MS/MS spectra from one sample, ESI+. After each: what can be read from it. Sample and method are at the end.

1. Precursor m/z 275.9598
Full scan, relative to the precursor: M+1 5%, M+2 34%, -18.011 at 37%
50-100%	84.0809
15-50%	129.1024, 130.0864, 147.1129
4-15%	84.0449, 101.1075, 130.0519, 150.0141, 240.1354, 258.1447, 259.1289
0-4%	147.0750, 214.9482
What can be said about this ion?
Not annotated. Observed at 0.6 min. CE 32.

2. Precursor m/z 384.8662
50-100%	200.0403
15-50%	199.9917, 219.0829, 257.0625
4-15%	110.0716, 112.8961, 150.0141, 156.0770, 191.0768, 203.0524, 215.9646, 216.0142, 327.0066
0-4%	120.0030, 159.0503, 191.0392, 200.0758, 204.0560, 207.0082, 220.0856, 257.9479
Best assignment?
Fragments with one fitting formula: 156.0770 C6H10N3O2+, 110.0716 C5H8N3+. The spectrum may be mixed. Observed at 0.6 min. CE 32.

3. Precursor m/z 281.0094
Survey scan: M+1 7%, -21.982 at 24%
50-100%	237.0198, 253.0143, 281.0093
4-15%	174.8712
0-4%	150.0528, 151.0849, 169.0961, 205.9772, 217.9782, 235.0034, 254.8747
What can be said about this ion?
Mass differences fit CO to 253.0143, CO2 to 237.0198. Tentative formulas, best first: C7H14KO7S+ 0.31. Observed at 0.6 min. CE 32.

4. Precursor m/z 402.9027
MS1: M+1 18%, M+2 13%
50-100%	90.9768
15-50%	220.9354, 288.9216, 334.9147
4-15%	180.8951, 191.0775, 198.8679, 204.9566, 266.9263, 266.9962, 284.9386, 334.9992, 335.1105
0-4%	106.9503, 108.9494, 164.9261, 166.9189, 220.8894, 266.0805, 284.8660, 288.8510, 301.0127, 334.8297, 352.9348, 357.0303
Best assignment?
Likely inorganic or metal-containing ion. Observed at 0.6 min. CE 32.

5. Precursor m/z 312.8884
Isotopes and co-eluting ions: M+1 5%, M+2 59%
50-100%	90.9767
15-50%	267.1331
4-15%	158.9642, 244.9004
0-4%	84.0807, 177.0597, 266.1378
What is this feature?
Likely inorganic or metal-containing ion. Observed at 0.6 min. CE 32.

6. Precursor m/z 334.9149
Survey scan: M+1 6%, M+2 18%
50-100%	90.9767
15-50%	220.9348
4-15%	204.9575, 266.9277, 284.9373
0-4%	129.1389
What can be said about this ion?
Likely inorganic or metal-containing ion. Observed at 0.6 min. CE 32.

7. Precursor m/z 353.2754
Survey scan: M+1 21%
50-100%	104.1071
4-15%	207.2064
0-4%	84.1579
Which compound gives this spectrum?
Best ion formula, uncertain: C15H37N4O5+. This ion alone may not settle the call. Observed at 0.6 min. CE 32.

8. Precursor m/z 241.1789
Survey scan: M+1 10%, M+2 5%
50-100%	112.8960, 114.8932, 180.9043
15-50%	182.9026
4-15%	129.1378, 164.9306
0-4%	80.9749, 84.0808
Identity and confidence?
Ion formula C10H26KN4+; adduct and structure open. This ion alone may not settle the call. Some main peaks are unassigned, so the spectrum may be mixed. Observed at 0.6 min. CE 32.

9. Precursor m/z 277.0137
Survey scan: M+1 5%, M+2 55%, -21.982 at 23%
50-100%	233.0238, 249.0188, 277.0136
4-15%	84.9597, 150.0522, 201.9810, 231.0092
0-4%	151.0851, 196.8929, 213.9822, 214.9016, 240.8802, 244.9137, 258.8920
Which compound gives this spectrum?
Mass differences fit CO to 249.0188, CO2 to 233.0238. Tentative formulas, best first: C10H11Cl2N2O3+ 0.26; C8H11N2O5P2+ 0.16; C9H11ClN2O4P+ 0.14. Observed at 0.6 min. CE 32.

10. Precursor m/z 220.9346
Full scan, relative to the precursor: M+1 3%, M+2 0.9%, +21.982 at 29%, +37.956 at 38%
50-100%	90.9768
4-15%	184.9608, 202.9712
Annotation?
Likely inorganic or metal-containing ion. Observed at 0.6 min. CE 32.

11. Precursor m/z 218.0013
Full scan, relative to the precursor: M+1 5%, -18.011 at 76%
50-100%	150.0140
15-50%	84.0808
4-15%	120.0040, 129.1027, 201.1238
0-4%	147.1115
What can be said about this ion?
Unknown. Observed at 0.6 min. CE 32.

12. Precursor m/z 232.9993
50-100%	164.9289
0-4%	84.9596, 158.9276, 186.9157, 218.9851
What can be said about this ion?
Likely inorganic or metal-containing ion. The spectrum may be mixed. Observed at 0.6 min. CE 32.

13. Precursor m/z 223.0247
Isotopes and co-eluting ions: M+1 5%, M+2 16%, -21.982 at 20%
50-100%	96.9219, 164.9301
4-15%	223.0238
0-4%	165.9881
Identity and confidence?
Likely inorganic or metal-containing ion. Observed at 0.6 min. CE 32.

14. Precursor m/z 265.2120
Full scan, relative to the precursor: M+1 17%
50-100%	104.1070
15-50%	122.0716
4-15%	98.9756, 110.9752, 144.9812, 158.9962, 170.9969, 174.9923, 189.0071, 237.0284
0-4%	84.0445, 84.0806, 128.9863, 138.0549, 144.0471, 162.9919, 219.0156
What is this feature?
Fragments with one fitting formula: 122.0716 C6H8N3+, 104.1070 C5H14NO+. Often a marker: 104.1070 (choline); isomers are possible. Tentative formulas, best first: C12H29N2O4+ 0.10. Observed at 0.6 min. CE 32.

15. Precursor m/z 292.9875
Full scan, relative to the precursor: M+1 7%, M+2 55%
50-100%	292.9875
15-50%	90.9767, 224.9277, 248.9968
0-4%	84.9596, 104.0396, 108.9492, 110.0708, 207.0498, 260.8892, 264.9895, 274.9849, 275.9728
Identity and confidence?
Likely inorganic or metal-containing ion. Observed at 0.6 min. CE 32.

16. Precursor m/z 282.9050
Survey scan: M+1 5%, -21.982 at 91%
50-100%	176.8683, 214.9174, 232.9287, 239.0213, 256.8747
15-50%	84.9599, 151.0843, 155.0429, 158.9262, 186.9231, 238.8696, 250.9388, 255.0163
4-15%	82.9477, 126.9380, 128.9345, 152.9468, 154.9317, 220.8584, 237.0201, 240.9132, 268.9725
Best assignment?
Likely inorganic or metal-containing ion. Observed at 0.6 min. CE 32.

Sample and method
Sample origin: Homo sapiens
Mass spectrometer: Thermo Q Exactive HF-X Orbitrap
Study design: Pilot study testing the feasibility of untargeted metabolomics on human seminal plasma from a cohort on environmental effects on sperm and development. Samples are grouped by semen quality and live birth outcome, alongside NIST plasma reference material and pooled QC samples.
Clinical group: normal semen quality
Birth outcome: Live birth
Material: seminal plasma
This injection: seminal quality: NSQ; chromatography: Reversed phase; Acquity UPLC HSS T3 C18 (100 x 2.1mm, 1.8um)
Study: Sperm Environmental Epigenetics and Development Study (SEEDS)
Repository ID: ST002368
